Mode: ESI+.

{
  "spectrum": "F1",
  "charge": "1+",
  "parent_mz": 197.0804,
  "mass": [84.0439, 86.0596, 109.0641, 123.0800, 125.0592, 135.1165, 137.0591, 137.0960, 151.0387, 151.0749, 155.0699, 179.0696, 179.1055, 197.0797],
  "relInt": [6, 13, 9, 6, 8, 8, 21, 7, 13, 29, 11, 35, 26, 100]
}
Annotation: Ion C10H13O4+, likely [M+H]+ of C10H12O4; structure open. It comes off at 1.9 min.
Peak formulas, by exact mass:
- 197.0797 precursor
- 179.0696 C10H11O3+ (H2O lost)
- 155.0699 C8H11O3+ (C2H2O lost)
- 151.0749 C9H11O2+ (CH2O2 lost)
- 151.0387 C8H7O3+ (C2H6O lost)
- 137.0591 C8H9O2+ (C2H4O2 lost)
- 125.0592 C7H9O2+ (C3H4O2 lost)
- 123.0800 C8H11O+ (C2H2O3 lost)
- 109.0641 C7H9O+ (C3H4O3 lost)

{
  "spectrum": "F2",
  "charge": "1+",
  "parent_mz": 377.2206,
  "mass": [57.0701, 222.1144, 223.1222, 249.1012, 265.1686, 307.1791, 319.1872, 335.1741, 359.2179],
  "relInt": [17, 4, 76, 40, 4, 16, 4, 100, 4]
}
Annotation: Losses from the precursor: C3H6 to 335.1741. Ranked ion formulas (unconfirmed): C24H29N2O2+, score 0.82. The first would be C24H28N2O2 as [M+H]+. If C24H29N2O2+: fragment formulas: 335.1741 C21H23N2O2+, 307.1791 C20H23N2O+, 265.1686 C18H21N2+, 249.1012 C16H13N2O+, 223.1222 C15H15N2+, 57.0701 C4H9+. It comes off at 7.4 min.

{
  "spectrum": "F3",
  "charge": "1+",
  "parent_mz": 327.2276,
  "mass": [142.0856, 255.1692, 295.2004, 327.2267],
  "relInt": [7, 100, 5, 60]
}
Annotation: Ion C17H31N2O4+, likely [M+H]+ of C17H30N2O4; structure open. It comes off at 8.4 min.
Peak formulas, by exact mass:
- 327.2267 precursor
- 295.2004 C16H27N2O3+ (CH4O lost)
- 255.1692 C13H23N2O3+ (C4H8O lost)
- 142.0856 C7H12NO2+

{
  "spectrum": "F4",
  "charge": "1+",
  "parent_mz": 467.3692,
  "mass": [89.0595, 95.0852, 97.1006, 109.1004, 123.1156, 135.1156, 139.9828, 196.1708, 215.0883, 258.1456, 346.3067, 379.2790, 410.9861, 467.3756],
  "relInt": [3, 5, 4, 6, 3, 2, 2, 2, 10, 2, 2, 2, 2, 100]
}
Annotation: By mass alone: 109.1004 C8H13+, 97.1006 C7H13+, 95.0852 C7H11+, 89.0595 C4H9O2+. It comes off at 11.2 min.

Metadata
Source given for the study: environmental samples
Instrument: LTQ Orbitrap Elite
Material: sea spray aerosol on filter
Title: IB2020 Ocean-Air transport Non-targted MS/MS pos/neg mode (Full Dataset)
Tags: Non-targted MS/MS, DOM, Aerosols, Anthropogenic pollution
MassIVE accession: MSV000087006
